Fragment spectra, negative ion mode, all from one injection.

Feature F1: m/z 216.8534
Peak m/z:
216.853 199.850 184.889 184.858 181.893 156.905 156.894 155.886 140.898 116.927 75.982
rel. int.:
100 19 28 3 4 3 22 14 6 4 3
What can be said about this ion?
Likely inorganic or metal-containing ion. Eluted at 1296 s. Collision energy 21.5.

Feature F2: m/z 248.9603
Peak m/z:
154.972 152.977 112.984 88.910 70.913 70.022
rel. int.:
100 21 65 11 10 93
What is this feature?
Likely inorganic or metal-containing ion. Eluted at 1293 s. Collision energy 21.5.

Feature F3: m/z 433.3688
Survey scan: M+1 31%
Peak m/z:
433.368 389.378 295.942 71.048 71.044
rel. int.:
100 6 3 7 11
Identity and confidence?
Ion formula C28H49O3-; adduct and structure open. This scan alone may not settle the call. Eluted at 1296 s. Collision energy 21.5.

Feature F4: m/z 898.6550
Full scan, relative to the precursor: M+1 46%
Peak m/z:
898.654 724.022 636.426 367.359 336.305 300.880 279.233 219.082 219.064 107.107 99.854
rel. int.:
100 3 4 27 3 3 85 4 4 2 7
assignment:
[C50H93NO10P- precursor] - [C32H63NO9P-] [C24H47O2-] - - [C18H31O2-] [C16H11O-] [C5H16O7P-] - -
Which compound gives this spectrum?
Ion C50H93NO10P-, likely [M-H]- of C50H94NO10P; structure open. Class: Glycerophospholipids. Eluted at 1296 s. Collision energy 21.5.

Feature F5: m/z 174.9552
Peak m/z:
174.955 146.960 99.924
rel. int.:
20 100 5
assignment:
[C4ClN2O4- precursor] [C3ClN2O3- (CO lost)] -
What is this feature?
Tentative composition C4ClN2O4-. Eluted at 1294 s. Collision energy 21.5.
Possible structures for C4HClN2O4 [M-H]- (probability): 0.13 1-chloro-1,3-diazinane-2,4,5,6-tetrone, O=C1NC(=O)N(Cl)C(=O)C1=O | 0.09 O=C1NC(=O)C(=O)N(Cl)C1=O (in silico) | 0.78 none of these

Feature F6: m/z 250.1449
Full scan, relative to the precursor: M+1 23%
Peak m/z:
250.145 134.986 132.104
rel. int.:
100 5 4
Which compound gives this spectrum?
Likely inorganic or metal-containing ion. This scan alone may not settle the call. Eluted at 1294 s. Collision energy 21.5.

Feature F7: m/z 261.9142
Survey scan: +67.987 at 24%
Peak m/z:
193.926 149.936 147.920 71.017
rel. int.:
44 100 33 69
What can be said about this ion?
Likely inorganic or metal-containing ion. Eluted at 1292 s. Collision energy 21.5.

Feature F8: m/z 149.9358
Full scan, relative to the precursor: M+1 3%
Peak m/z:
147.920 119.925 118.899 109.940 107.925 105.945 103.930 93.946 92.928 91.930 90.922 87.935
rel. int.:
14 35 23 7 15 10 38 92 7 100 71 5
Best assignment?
Likely inorganic or metal-containing ion. Eluted at 1292 s. Collision energy 21.5.

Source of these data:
Sample origin: Solanum lycopersicum
Mass spectrometer: Thermo Q Exactive Plus Orbitrap
Sample: material: roots; treatment: control (no waterlogging); extract: isopropanol/chloroform/methanol lipid extraction; method: C30 reversed phase, negative mode; strain: Moneymaker; chromatography: Reversed phase; Thermo Accucore C30 (150 x 2.1mm,2.6um)
Dataset: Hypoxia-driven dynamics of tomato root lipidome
